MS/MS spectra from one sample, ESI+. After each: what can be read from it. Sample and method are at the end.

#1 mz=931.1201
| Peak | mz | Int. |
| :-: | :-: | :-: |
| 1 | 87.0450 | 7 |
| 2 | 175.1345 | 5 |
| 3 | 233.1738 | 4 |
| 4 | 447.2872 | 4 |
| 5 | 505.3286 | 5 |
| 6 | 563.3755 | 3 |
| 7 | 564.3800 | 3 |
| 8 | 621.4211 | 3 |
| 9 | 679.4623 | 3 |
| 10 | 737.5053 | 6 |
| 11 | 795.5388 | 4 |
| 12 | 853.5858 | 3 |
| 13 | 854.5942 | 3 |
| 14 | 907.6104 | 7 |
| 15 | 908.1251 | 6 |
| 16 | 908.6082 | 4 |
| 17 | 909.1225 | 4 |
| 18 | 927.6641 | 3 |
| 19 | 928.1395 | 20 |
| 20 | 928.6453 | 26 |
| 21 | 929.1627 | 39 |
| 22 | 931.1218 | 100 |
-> No formula scored well. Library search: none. Retention time: 578 s.

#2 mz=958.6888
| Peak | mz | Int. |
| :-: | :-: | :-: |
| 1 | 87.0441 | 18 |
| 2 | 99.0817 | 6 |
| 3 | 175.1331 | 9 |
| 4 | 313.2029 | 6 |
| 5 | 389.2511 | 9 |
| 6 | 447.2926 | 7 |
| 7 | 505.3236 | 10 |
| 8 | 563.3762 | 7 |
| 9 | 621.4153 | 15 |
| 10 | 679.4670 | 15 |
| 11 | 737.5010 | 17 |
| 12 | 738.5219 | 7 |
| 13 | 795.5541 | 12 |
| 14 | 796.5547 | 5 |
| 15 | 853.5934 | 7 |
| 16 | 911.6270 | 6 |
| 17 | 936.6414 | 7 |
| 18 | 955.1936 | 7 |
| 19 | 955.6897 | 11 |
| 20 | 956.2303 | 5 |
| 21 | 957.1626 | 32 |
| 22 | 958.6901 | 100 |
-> Fragments with one fitting formula: 87.0441 C4H7O2+. No formula scored well. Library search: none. Retention time: 587 s.

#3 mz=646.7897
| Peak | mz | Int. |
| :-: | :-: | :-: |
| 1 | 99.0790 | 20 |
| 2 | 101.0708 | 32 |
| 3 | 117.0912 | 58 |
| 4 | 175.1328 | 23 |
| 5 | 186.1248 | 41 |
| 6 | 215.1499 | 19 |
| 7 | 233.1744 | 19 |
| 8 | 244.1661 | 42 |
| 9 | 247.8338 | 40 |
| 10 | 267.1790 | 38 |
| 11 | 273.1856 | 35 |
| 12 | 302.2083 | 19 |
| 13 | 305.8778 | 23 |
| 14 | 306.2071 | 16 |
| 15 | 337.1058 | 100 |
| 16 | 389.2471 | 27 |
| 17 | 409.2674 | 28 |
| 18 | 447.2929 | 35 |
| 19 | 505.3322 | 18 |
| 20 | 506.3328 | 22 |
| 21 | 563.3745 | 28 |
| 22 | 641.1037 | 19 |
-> Fragments with one fitting formula: 117.0912 C6H13O2+, 101.0708 C4H9N2O+. No formula scored well. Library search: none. Retention time: 584 s.

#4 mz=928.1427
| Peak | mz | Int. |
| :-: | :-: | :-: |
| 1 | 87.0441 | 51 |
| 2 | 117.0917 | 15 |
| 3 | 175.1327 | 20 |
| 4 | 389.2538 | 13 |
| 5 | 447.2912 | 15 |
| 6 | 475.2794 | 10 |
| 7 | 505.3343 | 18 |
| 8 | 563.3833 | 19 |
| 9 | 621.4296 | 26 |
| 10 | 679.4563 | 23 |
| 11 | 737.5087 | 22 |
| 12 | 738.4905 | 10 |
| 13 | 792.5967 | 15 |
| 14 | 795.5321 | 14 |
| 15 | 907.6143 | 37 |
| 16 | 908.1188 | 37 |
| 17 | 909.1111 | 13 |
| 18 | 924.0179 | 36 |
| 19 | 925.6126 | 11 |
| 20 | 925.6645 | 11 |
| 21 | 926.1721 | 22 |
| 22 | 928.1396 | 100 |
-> Fragments with one fitting formula: 117.0917 C6H13O2+, 87.0441 C4H7O2+. No formula scored well. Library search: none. Retention time: 578 s.

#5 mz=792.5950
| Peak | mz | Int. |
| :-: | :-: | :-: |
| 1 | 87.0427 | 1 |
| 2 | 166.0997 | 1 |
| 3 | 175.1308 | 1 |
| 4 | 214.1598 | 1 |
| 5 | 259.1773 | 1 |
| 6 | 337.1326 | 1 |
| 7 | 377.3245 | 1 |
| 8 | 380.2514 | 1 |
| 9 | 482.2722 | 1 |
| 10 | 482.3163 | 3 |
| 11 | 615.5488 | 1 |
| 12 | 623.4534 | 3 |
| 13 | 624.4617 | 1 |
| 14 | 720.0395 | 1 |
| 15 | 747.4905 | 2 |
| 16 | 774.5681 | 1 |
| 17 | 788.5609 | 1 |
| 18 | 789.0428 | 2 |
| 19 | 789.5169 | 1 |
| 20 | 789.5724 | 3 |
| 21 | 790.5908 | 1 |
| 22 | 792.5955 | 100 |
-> Composition C44H83NNaO9+; not identified further. Another ion of the same compound would help confirm this. Retention time: 578 s.

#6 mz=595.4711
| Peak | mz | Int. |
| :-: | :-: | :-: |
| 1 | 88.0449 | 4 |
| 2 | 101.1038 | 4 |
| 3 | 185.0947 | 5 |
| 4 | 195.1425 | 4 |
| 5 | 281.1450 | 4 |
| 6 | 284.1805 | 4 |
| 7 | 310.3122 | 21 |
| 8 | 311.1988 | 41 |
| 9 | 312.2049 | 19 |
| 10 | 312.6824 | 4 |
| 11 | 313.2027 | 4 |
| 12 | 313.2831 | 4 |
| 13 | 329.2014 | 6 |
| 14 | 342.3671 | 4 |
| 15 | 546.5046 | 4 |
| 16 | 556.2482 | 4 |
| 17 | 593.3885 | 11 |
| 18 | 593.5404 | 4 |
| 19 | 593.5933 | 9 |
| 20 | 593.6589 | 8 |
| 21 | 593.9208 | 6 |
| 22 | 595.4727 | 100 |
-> Ion formula probably C39H63O4+. A better scan would help confirm this. Retention time: 589 s.

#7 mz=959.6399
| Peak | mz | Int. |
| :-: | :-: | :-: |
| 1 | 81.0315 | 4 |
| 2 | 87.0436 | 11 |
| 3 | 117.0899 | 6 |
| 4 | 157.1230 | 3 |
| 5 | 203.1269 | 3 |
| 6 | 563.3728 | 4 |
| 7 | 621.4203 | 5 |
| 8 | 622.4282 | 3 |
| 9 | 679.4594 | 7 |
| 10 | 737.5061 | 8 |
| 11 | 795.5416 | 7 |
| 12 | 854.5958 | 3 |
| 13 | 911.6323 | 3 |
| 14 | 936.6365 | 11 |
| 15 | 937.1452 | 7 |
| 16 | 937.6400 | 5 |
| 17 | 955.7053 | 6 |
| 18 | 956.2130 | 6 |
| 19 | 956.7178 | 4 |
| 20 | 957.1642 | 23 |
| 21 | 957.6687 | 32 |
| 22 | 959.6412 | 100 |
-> Fragments with one fitting formula: 157.1230 C9H17O2+, 87.0436 C4H7O2+. No formula scored well. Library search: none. Retention time: 589 s.

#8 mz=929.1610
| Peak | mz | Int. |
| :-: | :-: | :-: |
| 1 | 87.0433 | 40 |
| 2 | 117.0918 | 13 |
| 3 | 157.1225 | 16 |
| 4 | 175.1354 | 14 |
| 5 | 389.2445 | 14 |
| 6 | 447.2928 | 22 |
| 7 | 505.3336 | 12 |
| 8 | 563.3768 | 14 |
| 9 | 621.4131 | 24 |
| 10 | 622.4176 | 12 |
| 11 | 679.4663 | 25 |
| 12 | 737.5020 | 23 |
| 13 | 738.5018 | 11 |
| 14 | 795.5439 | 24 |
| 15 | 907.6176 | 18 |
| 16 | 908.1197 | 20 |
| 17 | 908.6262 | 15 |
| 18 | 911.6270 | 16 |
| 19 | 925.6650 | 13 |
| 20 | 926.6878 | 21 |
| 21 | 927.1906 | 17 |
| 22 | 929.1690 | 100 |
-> Fragments with one fitting formula: 157.1225 C9H17O2+, 117.0918 C6H13O2+, 87.0433 C4H7O2+. No formula scored well. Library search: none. Retention time: 577 s.

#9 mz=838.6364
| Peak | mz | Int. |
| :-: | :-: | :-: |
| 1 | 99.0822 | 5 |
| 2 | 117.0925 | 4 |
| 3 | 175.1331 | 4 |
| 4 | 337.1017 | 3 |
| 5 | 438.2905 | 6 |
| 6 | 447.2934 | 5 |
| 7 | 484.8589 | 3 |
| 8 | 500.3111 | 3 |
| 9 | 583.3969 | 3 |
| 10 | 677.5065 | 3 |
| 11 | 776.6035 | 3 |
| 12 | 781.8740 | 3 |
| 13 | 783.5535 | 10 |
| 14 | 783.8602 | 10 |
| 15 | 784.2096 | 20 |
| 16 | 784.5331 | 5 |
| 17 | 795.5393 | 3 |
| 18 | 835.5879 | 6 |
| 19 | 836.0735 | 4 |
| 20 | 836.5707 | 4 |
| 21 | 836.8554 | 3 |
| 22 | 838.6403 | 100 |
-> Composition C46H89NNaO10+; not identified further. Another ion of the same compound would help confirm this. Retention time: 591 s.

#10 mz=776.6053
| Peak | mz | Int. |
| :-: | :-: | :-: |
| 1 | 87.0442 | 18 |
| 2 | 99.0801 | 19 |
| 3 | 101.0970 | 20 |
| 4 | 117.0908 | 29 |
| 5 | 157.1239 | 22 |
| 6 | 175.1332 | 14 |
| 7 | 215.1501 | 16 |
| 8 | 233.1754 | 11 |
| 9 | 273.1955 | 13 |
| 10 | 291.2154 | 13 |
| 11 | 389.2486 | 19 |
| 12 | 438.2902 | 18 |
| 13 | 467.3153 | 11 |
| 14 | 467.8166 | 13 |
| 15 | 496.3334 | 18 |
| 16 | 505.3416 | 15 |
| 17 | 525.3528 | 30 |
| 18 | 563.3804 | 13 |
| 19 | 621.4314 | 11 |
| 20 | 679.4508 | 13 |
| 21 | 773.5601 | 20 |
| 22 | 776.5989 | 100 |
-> Ion formula probably C44H83NNaO8+. Another ion of the same compound would help confirm this. Retention time: 590 s.

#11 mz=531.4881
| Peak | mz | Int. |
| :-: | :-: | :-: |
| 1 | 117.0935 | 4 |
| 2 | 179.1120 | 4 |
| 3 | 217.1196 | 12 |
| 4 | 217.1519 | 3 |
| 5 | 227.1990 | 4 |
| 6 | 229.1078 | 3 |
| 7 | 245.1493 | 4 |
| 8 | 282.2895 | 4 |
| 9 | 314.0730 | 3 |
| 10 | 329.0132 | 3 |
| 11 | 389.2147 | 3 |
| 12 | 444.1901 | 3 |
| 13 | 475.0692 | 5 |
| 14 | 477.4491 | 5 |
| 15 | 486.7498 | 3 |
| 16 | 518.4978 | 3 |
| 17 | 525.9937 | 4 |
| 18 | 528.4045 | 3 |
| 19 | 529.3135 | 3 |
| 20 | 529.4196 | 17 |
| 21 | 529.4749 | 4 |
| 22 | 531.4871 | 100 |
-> Ion formula probably C32H64N2NaO2+. Another ion of the same compound would help confirm this. Retention time: 582 s.

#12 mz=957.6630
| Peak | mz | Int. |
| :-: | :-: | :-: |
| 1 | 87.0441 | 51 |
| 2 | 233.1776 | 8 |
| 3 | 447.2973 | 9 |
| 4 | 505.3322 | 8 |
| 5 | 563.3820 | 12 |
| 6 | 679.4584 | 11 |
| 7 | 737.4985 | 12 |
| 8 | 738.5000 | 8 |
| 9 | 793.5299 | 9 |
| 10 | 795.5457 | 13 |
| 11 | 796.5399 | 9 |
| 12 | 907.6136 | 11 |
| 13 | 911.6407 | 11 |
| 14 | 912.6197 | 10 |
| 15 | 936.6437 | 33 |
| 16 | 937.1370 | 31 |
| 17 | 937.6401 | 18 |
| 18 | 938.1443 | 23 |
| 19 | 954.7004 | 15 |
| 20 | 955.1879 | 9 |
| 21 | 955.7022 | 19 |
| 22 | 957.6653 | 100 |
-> Fragments with one fitting formula: 87.0441 C4H7O2+. No formula scored well. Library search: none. Retention time: 591 s.

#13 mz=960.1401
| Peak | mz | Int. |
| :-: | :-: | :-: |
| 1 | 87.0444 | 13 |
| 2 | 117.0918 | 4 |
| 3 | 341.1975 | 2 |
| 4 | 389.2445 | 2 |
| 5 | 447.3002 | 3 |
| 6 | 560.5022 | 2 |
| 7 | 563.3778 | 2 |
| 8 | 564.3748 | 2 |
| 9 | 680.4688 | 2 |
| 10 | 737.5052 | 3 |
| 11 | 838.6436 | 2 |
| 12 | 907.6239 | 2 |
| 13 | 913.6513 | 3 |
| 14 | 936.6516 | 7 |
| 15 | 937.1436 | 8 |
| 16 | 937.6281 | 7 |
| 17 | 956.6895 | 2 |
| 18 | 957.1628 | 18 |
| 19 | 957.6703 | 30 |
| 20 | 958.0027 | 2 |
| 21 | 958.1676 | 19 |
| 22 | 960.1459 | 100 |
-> Fragments with one fitting formula: 117.0918 C6H13O2+, 87.0444 C4H7O2+. No formula scored well. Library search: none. Retention time: 593 s.

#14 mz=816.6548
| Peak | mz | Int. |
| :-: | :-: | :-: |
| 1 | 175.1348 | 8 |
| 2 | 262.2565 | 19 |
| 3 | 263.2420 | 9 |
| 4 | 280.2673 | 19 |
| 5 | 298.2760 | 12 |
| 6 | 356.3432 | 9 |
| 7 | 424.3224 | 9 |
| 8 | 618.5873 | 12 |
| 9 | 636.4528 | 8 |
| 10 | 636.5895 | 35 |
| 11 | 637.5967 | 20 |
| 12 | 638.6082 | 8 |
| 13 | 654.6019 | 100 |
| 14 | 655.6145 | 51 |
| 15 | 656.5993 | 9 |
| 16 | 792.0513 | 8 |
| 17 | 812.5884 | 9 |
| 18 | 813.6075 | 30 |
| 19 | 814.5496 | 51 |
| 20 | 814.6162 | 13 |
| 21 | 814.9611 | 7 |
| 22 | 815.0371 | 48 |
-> Ion formula probably C46H90NO10+. A better scan would help confirm this. Retention time: 593 s.

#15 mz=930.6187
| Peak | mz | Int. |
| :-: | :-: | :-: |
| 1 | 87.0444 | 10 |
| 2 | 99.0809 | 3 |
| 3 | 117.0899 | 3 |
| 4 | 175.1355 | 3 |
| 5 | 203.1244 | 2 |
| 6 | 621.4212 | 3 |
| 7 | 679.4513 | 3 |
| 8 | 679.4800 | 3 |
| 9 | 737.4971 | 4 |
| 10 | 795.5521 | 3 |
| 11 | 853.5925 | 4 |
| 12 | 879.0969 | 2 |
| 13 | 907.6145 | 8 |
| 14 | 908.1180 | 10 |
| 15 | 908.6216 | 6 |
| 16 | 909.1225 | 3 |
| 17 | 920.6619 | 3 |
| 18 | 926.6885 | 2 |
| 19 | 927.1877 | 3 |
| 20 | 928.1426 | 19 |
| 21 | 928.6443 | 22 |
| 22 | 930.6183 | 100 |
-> Fragments with one fitting formula: 99.0809 C6H11O+, 87.0444 C4H7O2+. No formula scored well. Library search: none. Retention time: 579 s.

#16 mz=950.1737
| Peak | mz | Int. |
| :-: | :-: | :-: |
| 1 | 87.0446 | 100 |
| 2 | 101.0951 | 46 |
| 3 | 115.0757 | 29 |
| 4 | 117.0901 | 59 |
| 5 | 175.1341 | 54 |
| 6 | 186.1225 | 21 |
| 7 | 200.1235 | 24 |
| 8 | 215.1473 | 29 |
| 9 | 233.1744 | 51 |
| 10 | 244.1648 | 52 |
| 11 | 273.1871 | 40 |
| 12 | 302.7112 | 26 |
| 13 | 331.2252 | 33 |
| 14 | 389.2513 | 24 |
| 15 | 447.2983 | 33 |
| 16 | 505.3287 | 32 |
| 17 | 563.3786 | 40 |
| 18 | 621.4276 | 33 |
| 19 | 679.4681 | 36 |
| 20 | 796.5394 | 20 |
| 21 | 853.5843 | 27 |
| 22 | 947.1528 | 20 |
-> Fragments with one fitting formula: 115.0757 C6H11O2+, 87.0446 C4H7O2+. No formula scored well. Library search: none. Retention time: 590 s.

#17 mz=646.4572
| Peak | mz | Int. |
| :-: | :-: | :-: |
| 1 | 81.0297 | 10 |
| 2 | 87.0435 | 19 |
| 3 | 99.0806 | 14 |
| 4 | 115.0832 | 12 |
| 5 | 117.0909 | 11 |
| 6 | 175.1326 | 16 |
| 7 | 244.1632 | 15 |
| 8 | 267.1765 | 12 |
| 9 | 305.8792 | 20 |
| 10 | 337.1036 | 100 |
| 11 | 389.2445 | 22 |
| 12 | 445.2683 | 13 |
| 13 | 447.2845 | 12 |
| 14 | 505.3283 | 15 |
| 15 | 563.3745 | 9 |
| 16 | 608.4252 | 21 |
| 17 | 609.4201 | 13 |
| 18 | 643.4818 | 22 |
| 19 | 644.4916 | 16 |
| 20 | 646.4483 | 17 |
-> Fragments with one fitting formula: 117.0909 C6H13O2+, 99.0806 C6H11O+, 87.0435 C4H7O2+. No formula scored well. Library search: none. Retention time: 582 s.

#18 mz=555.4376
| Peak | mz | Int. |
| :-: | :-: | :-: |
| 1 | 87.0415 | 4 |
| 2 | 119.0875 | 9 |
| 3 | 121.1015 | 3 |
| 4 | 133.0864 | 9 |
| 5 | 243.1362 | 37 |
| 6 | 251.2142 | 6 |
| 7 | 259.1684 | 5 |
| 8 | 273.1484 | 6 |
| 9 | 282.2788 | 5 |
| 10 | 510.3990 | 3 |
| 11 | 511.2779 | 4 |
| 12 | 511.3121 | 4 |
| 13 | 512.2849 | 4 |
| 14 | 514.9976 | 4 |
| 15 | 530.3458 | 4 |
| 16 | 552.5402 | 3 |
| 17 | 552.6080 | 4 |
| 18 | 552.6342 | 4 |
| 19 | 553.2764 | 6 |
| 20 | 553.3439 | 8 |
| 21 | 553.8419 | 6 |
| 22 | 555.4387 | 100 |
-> Ion formula probably C36H59O4+. A better scan would help confirm this. Retention time: 581 s.

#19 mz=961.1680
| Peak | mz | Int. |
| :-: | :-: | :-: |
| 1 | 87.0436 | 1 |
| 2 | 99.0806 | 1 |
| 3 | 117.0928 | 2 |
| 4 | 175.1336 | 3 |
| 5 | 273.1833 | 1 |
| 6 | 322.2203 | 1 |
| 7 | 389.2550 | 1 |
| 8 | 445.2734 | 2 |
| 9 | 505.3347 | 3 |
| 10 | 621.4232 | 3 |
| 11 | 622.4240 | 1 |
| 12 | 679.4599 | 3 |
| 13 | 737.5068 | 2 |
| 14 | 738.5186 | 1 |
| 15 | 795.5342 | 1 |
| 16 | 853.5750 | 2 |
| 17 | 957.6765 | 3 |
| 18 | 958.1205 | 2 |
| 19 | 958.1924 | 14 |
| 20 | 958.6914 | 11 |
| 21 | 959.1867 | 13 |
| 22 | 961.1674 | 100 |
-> Fragments with one fitting formula: 99.0806 C6H11O+, 87.0436 C4H7O2+. No formula scored well. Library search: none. Retention time: 584 s.

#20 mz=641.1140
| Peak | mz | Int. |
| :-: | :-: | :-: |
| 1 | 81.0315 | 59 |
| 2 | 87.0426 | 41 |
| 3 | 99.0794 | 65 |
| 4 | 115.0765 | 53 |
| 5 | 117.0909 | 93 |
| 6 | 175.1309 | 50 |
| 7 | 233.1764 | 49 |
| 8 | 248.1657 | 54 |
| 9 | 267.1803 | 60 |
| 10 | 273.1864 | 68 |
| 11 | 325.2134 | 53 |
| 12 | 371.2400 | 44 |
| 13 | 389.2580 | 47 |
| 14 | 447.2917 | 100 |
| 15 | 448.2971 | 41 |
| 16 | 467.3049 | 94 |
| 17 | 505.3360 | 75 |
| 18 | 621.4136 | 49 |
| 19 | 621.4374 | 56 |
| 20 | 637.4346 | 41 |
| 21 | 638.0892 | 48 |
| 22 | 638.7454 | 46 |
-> Ion formula probably C30H25O16+. A better scan would help confirm this. Much of the strong signal is not assigned to this ion. Retention time: 587 s.

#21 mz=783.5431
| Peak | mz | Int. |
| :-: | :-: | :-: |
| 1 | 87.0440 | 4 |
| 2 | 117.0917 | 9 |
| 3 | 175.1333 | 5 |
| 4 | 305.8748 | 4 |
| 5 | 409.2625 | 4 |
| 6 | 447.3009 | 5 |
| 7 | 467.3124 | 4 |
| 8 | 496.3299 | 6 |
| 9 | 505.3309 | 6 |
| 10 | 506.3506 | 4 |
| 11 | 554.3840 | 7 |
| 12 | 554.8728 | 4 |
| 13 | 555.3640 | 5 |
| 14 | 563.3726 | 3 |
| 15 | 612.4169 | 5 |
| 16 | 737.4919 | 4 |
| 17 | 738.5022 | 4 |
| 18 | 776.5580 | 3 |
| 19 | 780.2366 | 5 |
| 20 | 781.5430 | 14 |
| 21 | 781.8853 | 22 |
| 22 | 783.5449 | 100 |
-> Fragments with one fitting formula: 117.0917 C6H13O2+, 87.0440 C4H7O2+. No formula scored well. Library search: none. Retention time: 588 s.

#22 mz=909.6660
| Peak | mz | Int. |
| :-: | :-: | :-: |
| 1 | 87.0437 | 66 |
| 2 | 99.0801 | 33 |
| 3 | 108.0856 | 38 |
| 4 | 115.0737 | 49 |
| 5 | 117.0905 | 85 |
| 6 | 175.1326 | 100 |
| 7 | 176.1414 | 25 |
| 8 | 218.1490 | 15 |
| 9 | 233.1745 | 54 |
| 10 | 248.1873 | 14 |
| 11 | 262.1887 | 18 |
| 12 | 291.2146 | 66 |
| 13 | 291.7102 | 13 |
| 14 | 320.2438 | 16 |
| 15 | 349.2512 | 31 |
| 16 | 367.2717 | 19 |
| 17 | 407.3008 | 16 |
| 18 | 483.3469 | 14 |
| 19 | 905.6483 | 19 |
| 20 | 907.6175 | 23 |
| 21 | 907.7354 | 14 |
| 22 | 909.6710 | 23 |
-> Fragments with one fitting formula: 87.0437 C4H7O2+. No formula scored well. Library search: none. Retention time: 576 s.

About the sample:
Sample origin: Homo sapiens
Acquired on: maXis
Study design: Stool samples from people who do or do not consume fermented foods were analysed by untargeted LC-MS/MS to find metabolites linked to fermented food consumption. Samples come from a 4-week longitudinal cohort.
Sample metadata: material: feces
Data set: Danone fermentation study
